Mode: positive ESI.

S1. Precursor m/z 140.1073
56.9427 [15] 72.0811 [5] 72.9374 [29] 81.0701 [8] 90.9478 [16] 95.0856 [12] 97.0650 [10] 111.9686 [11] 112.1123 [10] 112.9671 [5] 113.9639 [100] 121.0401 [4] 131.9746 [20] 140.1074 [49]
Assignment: Ion formula C8H14NO+; adduct and structure open. Another ion of the same compound would help confirm this. Much of the strong signal is not assigned to this ion. RT 68 s.

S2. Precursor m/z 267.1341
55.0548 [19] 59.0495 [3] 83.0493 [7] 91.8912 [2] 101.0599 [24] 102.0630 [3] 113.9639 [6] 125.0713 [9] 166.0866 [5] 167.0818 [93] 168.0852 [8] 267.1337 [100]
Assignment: Tentative composition C13H19N2O4+. RT 71 s.
Fragment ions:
m/z 267.1337 C13H19N2O4+ precursor
m/z 167.0818 C8H11N2O2+ (loss of C5H8O2)
m/z 166.0866 C9H12NO2+ (loss of C4H7NO2)
m/z 125.0713 C6H9N2O+ (loss of C7H10O3)
m/z 101.0599 C5H9O2+ (loss of C8H10N2O2)
m/z 83.0493 C5H7O+ (loss of C8H12N2O3)
m/z 55.0548 C4H7+

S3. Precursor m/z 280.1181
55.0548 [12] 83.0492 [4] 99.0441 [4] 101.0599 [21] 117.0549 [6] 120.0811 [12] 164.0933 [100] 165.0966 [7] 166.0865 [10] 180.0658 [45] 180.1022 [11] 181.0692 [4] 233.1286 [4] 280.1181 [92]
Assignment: Tentative composition C14H18NO5+. A better scan would help confirm this. RT 72 s.
Fragment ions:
m/z 280.1181 C14H18NO5+ precursor
m/z 180.1022 C10H14NO2+ (loss of C4H4O3)
m/z 180.0658 C9H10NO3+ (loss of C5H8O2)
m/z 166.0865 C9H12NO2+ (loss of C5H6O3)
m/z 120.0811 C8H10N+ (loss of C6H8O5)
m/z 117.0549 C5H9O3+ (loss of C9H9NO2)
m/z 101.0599 C5H9O2+ (loss of C9H9NO3)
m/z 99.0441 C5H7O2+ (loss of C9H11NO3)
m/z 83.0492 C5H7O+ (loss of C9H11NO4)
m/z 55.0548 C4H7+

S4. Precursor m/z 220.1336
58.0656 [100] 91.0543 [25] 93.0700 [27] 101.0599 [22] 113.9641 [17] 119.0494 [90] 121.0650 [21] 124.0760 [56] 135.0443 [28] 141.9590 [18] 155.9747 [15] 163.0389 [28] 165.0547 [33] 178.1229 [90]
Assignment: Tentative composition C13H18NO2+. RT 72 s.
Fragment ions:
m/z 178.1229 C11H16NO+ (loss of C2H2O)
m/z 135.0443 C8H7O2+ (loss of C5H11N)
m/z 124.0760 C7H10NO+ (loss of C6H8O)
m/z 121.0650 C8H9O+ (loss of C5H9NO)
m/z 119.0494 C8H7O+ (loss of C5H11NO)
m/z 101.0599 C5H9O2+ (loss of C8H9N)
m/z 93.0700 C7H9+ (loss of C6H9NO2)
m/z 91.0543 C7H7+ (loss of C6H11NO2)
m/z 58.0656 C3H8N+ (loss of C10H10O2)

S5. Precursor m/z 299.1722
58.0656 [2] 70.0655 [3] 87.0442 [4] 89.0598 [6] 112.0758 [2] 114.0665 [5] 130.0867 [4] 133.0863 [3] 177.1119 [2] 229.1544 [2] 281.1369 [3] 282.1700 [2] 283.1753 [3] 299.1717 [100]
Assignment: Tentative composition C13H23N4O4+. This spectrum alone may not be enough to confirm it. RT 73 s.
Fragment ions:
m/z 299.1717 C13H23N4O4+ precursor
m/z 282.1700 C13H22N4O3+•
m/z 281.1369 C13H19N3O4+•
m/z 229.1544 C11H21N2O3+ (loss of C2H2N2O)
m/z 177.1119 C8H17O4+ (loss of C5H6N4)
m/z 133.0863 C6H13O3+ (loss of C7H10N4O)
m/z 130.0867 C6H12NO2+ (loss of C7H11N3O2)
m/z 114.0665 C4H8N3O+ (loss of C9H15NO3)
m/z 112.0758 C6H10NO+ (loss of C7H13N3O3)
m/z 89.0598 C4H9O2+
m/z 87.0442 C4H7O2+
m/z 70.0655 C4H8N+
m/z 58.0656 C3H8N+

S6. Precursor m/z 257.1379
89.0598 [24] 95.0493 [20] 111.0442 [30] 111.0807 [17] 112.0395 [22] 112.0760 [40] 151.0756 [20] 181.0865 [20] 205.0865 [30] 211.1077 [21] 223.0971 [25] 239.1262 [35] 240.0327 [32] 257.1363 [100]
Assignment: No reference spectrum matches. No formula scored well. Losses from the precursor: C6H10O4 to 111.0807. By mass alone: 112.0760 C6H10NO+, 111.0807 C7H11O+, 111.0442 C6H7O2+, 95.0493 C6H7O+, 89.0598 C4H9O2+. Possible markers: 89.0598 (polyethylene glycol unit). RT 78 s.

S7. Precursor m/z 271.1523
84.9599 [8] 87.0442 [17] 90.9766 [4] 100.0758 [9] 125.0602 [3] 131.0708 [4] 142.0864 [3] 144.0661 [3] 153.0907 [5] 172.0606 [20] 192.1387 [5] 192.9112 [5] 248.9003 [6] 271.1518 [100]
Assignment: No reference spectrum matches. No formula scored well. By mass alone: 131.0708 C6H11O3+, 100.0758 C5H10NO+, 87.0442 C4H7O2+. RT 83 s.

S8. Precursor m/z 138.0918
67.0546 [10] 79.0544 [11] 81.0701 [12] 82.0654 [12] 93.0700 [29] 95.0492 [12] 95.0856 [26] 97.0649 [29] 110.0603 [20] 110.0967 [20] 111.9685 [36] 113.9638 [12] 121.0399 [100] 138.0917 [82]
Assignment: Tentative composition C8H12NO+. RT 86 s.
Fragment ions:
m/z 138.0917 C8H12NO+ precursor
m/z 110.0967 C7H12N+ (loss of CO)
m/z 110.0603 C6H8NO+ (loss of C2H4)
m/z 97.0649 C6H9O+ (loss of C2H3N)
m/z 95.0856 C7H11+ (loss of HNCO)
m/z 95.0492 C6H7O+ (loss of C2H5N)
m/z 93.0700 C7H9+ (loss of CH3NO)
m/z 82.0654 C5H8N+ (loss of C3H4O)
m/z 81.0701 C6H9+ (loss of C2H3NO)
m/z 79.0544 C6H7+ (loss of C2H5NO)
m/z 67.0546 C5H7+ (loss of C3H5NO)

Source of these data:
Species: Homo sapiens
MS platform: Q Exactive
Study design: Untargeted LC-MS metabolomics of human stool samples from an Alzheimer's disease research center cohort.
Material: stool
Project: U19 Stanford ADRC Samples
